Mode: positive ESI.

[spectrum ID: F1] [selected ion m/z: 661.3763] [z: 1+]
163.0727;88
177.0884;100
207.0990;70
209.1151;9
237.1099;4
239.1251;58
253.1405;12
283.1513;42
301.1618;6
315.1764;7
Unassigned. Elutes at 357 s.

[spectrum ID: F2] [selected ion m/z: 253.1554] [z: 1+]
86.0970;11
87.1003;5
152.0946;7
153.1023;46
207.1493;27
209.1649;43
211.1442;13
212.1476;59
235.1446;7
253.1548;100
Losses from the precursor: H2O to 235.1446, C2H2O to 211.1442, CO2 to 209.1649, CH2O2 to 207.1493. By mass alone: 86.0970 C5H12N+. Commonly read as 86.0970 (leucine or isoleucine immonium), though other structures fit. Elutes at 309 s.

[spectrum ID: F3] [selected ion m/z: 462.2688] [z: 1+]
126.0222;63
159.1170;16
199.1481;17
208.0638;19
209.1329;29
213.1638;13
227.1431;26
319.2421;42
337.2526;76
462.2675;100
Ion formula probably C26H40NO4S+. Elutes at 360 s.
Peaks:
m/z 462.2675 precursor
m/z 337.2526 C24H33O+ (C2H7NO3S lost)
m/z 319.2421 C24H31+ (C2H9NO4S lost)
m/z 227.1431 C16H19O+
m/z 213.1638 C16H21+
m/z 209.1329 C16H17+
m/z 208.0638 C7H14NO4S+
m/z 199.1481 C15H19+
m/z 159.1170 C12H15+
m/z 126.0222 C2H8NO3S+

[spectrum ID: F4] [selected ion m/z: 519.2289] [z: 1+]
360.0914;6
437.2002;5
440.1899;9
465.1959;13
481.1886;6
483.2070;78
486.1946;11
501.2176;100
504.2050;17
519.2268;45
Losses from the precursor: H2O to 501.2176, 2 H2O to 483.2070, 3 H2O to 465.1959. Ranked ion formulas (unconfirmed): C33H31N2O4+ (90% of fragment height). The first would be C33H30N2O4 as [M+H]+. Under C33H31N2O4+: fragments: 501.2176 C33H29N2O3+, 483.2070 C33H27N2O2+, 465.1959 C33H25N2O+, 437.2002 C32H25N2+. Elutes at 330 s.

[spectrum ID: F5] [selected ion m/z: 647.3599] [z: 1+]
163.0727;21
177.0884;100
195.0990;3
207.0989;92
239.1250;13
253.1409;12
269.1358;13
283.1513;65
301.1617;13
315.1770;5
Ion formula probably C24H47N12O9+. Elutes at 334 s.
Possible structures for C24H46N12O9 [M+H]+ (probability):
COCN(COC)c1nc(NCOCNc2nc(N(COC)COC)nc(N(COC)COC)n2)nc(N(COC)COC)n1, p=0.33
not listed, p=0.67
Peaks:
m/z 207.0989 C8H11N6O+
m/z 177.0884 C7H9N6+
m/z 163.0727 C6H7N6+

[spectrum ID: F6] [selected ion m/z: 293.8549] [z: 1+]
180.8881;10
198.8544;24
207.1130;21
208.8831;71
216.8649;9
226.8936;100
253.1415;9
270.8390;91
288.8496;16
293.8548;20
Reads as inorganic or metal-containing ion. Elutes at 335 s.

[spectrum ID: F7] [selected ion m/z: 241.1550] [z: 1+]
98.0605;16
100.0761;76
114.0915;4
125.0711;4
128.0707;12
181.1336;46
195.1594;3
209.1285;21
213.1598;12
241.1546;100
Ion C12H21N2O3+, likely [M+H]+ of C12H20N2O3; structure open. Class: Carboxylic acids and derivatives. Elutes at 317 s.
Possible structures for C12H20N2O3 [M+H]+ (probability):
Gallaecimonamide B, COC12CCCN1C(=O)C(CC(C)C)NC2=O, p=0.21
Methylcordysinin A, COC1CCC2C(=O)NC(CC(C)C)C(=O)N12, p=0.13
not listed, p=0.66
Peaks:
m/z 241.1546 precursor
m/z 213.1598 C11H21N2O2+ (CO lost)
m/z 209.1285 C11H17N2O2+ (CH4O lost)
m/z 181.1336 C10H17N2O+ (C2H4O2 lost)
m/z 128.0707 C6H10NO2+ (C6H11NO lost)
m/z 125.0711 C6H9N2O+ (C6H12O2 lost)
m/z 114.0915 C6H12NO+ (C6H9NO2 lost)
m/z 100.0761 C5H10NO+ (C7H11NO2 lost)
m/z 98.0605 C5H8NO+ (C7H13NO2 lost)

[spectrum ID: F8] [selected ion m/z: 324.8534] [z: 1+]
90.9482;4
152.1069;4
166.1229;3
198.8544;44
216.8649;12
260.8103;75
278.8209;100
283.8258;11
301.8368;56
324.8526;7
Reads as inorganic or metal-containing ion. Elutes at 365 s.

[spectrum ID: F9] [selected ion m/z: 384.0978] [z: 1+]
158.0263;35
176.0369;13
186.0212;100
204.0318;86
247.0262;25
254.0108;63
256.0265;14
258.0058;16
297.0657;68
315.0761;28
Probably not a sample metabolite as such: iron adduct ion, FeC15H24N2O6+. Elutes at 346 s.

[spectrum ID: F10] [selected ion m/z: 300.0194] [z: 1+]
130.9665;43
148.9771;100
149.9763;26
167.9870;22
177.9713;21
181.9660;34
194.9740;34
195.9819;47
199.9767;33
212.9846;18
Reads as inorganic or metal-containing ion. Elutes at 361 s.

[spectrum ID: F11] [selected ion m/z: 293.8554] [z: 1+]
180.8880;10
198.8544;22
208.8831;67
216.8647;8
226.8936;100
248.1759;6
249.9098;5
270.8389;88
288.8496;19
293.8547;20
Reads as inorganic or metal-containing ion. Elutes at 350 s.

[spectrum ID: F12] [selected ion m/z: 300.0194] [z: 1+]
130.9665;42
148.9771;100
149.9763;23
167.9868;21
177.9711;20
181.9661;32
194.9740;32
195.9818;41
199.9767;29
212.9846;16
Reads as inorganic or metal-containing ion. Elutes at 332 s.

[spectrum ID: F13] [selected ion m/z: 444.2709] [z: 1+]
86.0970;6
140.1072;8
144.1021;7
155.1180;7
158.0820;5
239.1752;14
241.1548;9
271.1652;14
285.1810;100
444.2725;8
Ion C21H38N3O7+, likely [M+H]+ of C21H37N3O7; structure open. Class: Carboxylic acids and derivatives. Elutes at 338 s.
Peaks:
m/z 444.2725 precursor
m/z 285.1810 C14H25N2O4+ (C7H13NO3 lost)
m/z 271.1652 C13H23N2O4+ (C8H15NO3 lost)
m/z 241.1548 C12H21N2O3+
m/z 239.1752 C13H23N2O2+
m/z 158.0820 C7H12NO3+
m/z 155.1180 C8H15N2O+
m/z 144.1021 C7H14NO2+
m/z 140.1072 C8H14NO+
m/z 86.0970 C5H12N+

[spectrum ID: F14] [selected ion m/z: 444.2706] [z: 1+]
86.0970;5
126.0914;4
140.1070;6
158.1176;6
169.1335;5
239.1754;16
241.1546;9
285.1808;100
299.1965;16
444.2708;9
Ion C21H38N3O7+, likely [M+H]+ of C21H37N3O7; structure open. Class: Carboxylic acids and derivatives. Elutes at 312 s.
Peaks:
m/z 444.2708 precursor
m/z 299.1965 C15H27N2O4+ (C6H11NO3 lost)
m/z 285.1808 C14H25N2O4+ (C7H13NO3 lost)
m/z 241.1546 C12H21N2O3+
m/z 239.1754 C13H23N2O2+
m/z 169.1335 C9H17N2O+
m/z 158.1176 C8H16NO2+
m/z 140.1070 C8H14NO+
m/z 126.0914 C7H12NO+
m/z 86.0970 C5H12N+

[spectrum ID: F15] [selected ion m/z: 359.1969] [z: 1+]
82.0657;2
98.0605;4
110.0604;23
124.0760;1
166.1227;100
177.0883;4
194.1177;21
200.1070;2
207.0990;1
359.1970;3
Ranked ion formulas (unconfirmed): C20H27N2O4+ (90% of fragment height). The first would be C20H26N2O4 as [M+H]+. Under C20H27N2O4+: main product ions: 194.1177 C11H16NO2+, 166.1227 C10H16NO+, 110.0604 C6H8NO+. Elutes at 332 s.

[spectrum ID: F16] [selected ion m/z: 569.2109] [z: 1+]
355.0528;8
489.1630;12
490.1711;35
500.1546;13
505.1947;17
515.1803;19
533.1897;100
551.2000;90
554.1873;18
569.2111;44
Losses from the precursor: H2O to 551.2000, 2 H2O to 533.1897, 3 H2O to 515.1803, CH2O2 + H2O to 505.1947. Ranked ion formulas (unconfirmed): C27H34N2NaO10+ (100% of fragment height); C24H33N4O12+ (100% of fragment height). The first would be C27H34N2O10 as [M+Na]+. Under C27H34N2NaO10+: main product ions: 551.2000 C27H32N2NaO9+, 505.1947 C26H30N2NaO7+, 355.0528 C15H12N2NaO7+. Elutes at 358 s.

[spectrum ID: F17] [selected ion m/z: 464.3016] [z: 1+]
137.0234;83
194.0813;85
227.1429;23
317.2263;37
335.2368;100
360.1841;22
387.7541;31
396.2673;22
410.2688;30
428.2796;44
The ion is C26H42NO6+. Class: Steroids and steroid derivatives. A better scan would help confirm this. Elutes at 319 s.
Peaks:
m/z 428.2796 C26H38NO4+ (2 H2O lost)
m/z 410.2688 C26H36NO3+ (3 H2O lost)
m/z 335.2368 C24H31O+ (C2H11NO5 lost)
m/z 317.2263 C24H29+ (C2H13NO6 lost)
m/z 227.1429 C16H19O+
m/z 194.0813 C10H12NO3+
m/z 137.0234 C7H5O3+

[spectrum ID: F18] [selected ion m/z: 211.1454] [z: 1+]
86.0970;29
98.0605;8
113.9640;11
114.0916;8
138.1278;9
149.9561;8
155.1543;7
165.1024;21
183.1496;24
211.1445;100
Tentatively Cyclo(proline-leucine), CC(C)CC1NC(=O)C2CCCN2C1=O or a related isomer (C11H18N2O2, [M+H]+). Class: Carboxylic acids and derivatives. Elutes at 367 s.
Possible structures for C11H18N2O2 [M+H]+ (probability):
Cyclo(proline-leucine), CC(C)CC1NC(=O)C2CCCN2C1=O, p=0.23
CCCCC1NC(=O)C2CCCN2C1=O, p=0.03
not listed, p=0.74
Peaks:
m/z 211.1445 precursor
m/z 183.1496 C10H19N2O+ (CO lost)
m/z 165.1024 C9H13N2O+ (C2H6O lost)
m/z 155.1543 C9H19N2+ (C2O2 lost)
m/z 138.1278 C9H16N+ (C2H3NO2 lost)
m/z 114.0916 C6H12NO+ (C5H7NO lost)
m/z 98.0605 C5H8NO+ (C6H11NO lost)
m/z 86.0970 C5H12N+ (C6H7NO2 lost)

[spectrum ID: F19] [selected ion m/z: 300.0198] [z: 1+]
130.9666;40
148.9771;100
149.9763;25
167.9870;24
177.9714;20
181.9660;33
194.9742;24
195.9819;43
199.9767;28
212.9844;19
Reads as inorganic or metal-containing ion. Elutes at 368 s.

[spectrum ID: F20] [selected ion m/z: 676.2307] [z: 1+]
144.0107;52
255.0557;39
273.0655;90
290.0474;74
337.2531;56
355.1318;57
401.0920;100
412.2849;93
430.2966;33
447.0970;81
Unassigned. Elutes at 320 s.

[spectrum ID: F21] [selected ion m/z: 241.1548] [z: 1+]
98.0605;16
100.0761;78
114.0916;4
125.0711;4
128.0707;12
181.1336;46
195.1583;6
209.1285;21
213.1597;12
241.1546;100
Ion C12H21N2O3+, likely [M+H]+ of C12H20N2O3; structure open. Class: Carboxylic acids and derivatives. Elutes at 311 s.
Possible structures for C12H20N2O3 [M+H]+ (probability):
Gallaecimonamide B, COC12CCCN1C(=O)C(CC(C)C)NC2=O, p=0.21
Methylcordysinin A, COC1CCC2C(=O)NC(CC(C)C)C(=O)N12, p=0.13
not listed, p=0.66
Peaks:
m/z 241.1546 precursor
m/z 213.1597 C11H21N2O2+ (CO lost)
m/z 209.1285 C11H17N2O2+ (CH4O lost)
m/z 181.1336 C10H17N2O+ (C2H4O2 lost)
m/z 128.0707 C6H10NO2+ (C6H11NO lost)
m/z 125.0711 C6H9N2O+ (C6H12O2 lost)
m/z 114.0916 C6H12NO+ (C6H9NO2 lost)
m/z 100.0761 C5H10NO+ (C7H11NO2 lost)
m/z 98.0605 C5H8NO+ (C7H13NO2 lost)

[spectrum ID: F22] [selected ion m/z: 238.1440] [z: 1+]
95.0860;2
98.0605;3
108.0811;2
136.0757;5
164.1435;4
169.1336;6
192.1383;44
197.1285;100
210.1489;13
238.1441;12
Losses from the precursor: CO to 210.1489, CH2O2 to 192.1383. Elutes at 317 s.

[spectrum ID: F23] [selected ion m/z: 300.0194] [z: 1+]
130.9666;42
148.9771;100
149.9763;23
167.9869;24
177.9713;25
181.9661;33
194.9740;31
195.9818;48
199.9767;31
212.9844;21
Reads as inorganic or metal-containing ion. Elutes at 326 s.

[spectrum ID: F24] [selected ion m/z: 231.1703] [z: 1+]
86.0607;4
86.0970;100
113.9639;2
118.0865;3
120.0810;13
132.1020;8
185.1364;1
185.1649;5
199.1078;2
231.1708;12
Tentatively H-Ile-Val-OH, CCC(C)C(N)C(=O)NC(C(=O)O)C(C)C or a related isomer (C11H22N2O3, [M+H]+). Class: Carboxylic acids and derivatives. Elutes at 344 s.
Possible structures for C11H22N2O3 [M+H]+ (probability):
H-Ile-Val-OH, CCC(C)C(N)C(=O)NC(C(=O)O)C(C)C, p=0.25
Leucylvaline, CC(C)CC(N)C(=O)NC(C(=O)O)C(C)C, p=0.06
not listed, p=0.69
Peaks:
m/z 231.1708 precursor
m/z 185.1649 C10H21N2O+ (CH2O2 lost)
m/z 132.1020 C6H14NO2+ (C5H9NO lost)
m/z 120.0810 C8H10N+ (C3H13NO3 lost)
m/z 86.0970 C5H12N+ (C6H11NO3 lost)

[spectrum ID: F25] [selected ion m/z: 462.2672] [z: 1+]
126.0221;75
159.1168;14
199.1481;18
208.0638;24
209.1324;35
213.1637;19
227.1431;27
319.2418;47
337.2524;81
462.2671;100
Ion formula probably C26H40NO4S+. Elutes at 352 s.
Peaks:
m/z 462.2671 precursor
m/z 337.2524 C24H33O+ (C2H7NO3S lost)
m/z 319.2418 C24H31+ (C2H9NO4S lost)
m/z 227.1431 C16H19O+
m/z 213.1637 C16H21+
m/z 209.1324 C16H17+
m/z 208.0638 C7H14NO4S+
m/z 199.1481 C15H19+
m/z 159.1168 C12H15+
m/z 126.0221 C2H8NO3S+

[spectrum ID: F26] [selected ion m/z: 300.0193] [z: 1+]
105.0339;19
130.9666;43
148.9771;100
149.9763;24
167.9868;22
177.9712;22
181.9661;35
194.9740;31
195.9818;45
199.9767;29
Reads as inorganic or metal-containing ion. Elutes at 315 s.

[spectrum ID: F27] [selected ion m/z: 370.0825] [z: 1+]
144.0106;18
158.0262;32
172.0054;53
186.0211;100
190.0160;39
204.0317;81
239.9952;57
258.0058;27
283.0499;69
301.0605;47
Probably not a sample metabolite as such: iron adduct ion, FeC14H22N2O6+. Elutes at 314 s.

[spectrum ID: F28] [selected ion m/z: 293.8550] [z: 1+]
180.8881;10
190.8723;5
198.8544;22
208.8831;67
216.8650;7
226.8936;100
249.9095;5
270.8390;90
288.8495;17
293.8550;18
Reads as inorganic or metal-containing ion. Elutes at 341 s.

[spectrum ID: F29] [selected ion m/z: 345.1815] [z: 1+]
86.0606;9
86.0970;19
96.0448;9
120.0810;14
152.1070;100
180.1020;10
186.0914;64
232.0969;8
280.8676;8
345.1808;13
Ion C19H25N2O4+, likely [M+H]+ of C19H24N2O4; structure open. Class: Carboxylic acids and derivatives. Elutes at 326 s.
Peaks:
m/z 345.1808 precursor
m/z 232.0969 C13H14NO3+ (C6H11NO lost)
m/z 186.0914 C12H12NO+ (C7H13NO3 lost)
m/z 180.1020 C10H14NO2+ (C9H11NO2 lost)
m/z 152.1070 C9H14NO+ (C10H11NO3 lost)
m/z 120.0810 C8H10N+
m/z 96.0448 C5H6NO+
m/z 86.0970 C5H12N+
m/z 86.0606 C4H8NO+

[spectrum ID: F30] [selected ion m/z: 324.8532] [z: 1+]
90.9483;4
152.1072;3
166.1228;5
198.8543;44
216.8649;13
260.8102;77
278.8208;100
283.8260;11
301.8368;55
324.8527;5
Reads as inorganic or metal-containing ion. Elutes at 359 s.

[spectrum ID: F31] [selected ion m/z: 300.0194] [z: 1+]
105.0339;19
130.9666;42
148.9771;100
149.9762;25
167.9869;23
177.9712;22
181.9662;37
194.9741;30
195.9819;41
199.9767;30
Reads as inorganic or metal-containing ion. Elutes at 338 s.

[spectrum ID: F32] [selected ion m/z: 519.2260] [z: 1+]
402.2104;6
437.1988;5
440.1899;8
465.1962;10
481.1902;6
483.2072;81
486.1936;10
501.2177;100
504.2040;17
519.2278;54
Losses from the precursor: 3 H2O to 465.1962. Ranked ion formulas (unconfirmed): C33H31N2O4+ (86% of fragment height); C31H32N2NaO4+ (89% of fragment height); C19H36N4NaO11+ (88% of fragment height). Elutes at 334 s.

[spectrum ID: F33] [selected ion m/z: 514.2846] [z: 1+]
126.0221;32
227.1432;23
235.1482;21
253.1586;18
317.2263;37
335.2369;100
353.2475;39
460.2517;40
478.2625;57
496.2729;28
Tentatively 7-oxo-taurodeoxycholate, CC(CCC(=O)NCCS(=O)(=O)O)C1CCC2C3C(=O)CC4CC(O)CCC4(C)C3CC(O)C12C (C26H43NO7S, [M+H]+). Class: Steroids and steroid derivatives. Elutes at 333 s.
Possible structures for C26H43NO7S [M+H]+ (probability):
7-oxo-taurodeoxycholate, CC(CCC(=O)NCCS(=O)(=O)O)C1CCC2C3C(=O)CC4CC(O)CCC4(C)C3CC(O)C12C, p=0.53
not listed, p=0.47
Peaks:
m/z 496.2729 C26H42NO6S+ (H2O lost)
m/z 478.2625 C26H40NO5S+ (2 H2O lost)
m/z 460.2517 C26H38NO4S+ (3 H2O lost)
m/z 353.2475 C24H33O2+ (C2H11NO5S lost)
m/z 335.2369 C24H31O+ (C2H13NO6S lost)
m/z 317.2263 C24H29+ (C2H15NO7S lost)
m/z 253.1586 C18H21O+
m/z 235.1482 C18H19+
m/z 227.1432 C16H19O+
m/z 126.0221 C2H8NO3S+

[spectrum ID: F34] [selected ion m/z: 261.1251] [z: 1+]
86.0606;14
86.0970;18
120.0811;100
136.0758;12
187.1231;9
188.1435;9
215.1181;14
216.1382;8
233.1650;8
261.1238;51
Likely cyclo(-L-Phe-D-6-Hyp), O=C1C(Cc2ccccc2)N=C(O)C2(O)CCCN12 or a close isomer (C14H16N2O3, [M+H]+). Elutes at 334 s.
Possible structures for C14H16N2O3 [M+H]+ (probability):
cyclo(Phe-4-Hyp), O=C1C(Cc2ccccc2)N=C(O)C2CC(O)CN12, p=0.30
cyclo(-L-Phe-D-6-Hyp), O=C1C(Cc2ccccc2)N=C(O)C2(O)CCCN12, p=0.22
O=C1NC(Cc2ccccc2)C(=O)N2CCC(O)C12, p=0.08
3S-hydroxylcyclo(S-Pro-S-Phe), O=C1NC(Cc2ccccc2)C(=O)N2C(O)CCC12, p=0.06
not listed, p=0.34
Peaks:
m/z 261.1238 precursor
m/z 215.1181 C13H15N2O+ (CH2O2 lost)
m/z 187.1231 C12H15N2+ (C2H2O3 lost)
m/z 136.0758 C8H10NO+ (C6H7NO2 lost)
m/z 120.0811 C8H10N+ (C6H7NO3 lost)
m/z 86.0970 C5H12N+ (C9H5NO3 lost)
m/z 86.0606 C4H8NO+ (C10H9NO2 lost)

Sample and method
Organism or sample type: Alteromonas
MS platform: Q Exactive
Genotype: wild type
Method: native ESI with post-column iron addition
Medium: iron-free medium
Extract: PPL SPE, acidified to pH 2
Title: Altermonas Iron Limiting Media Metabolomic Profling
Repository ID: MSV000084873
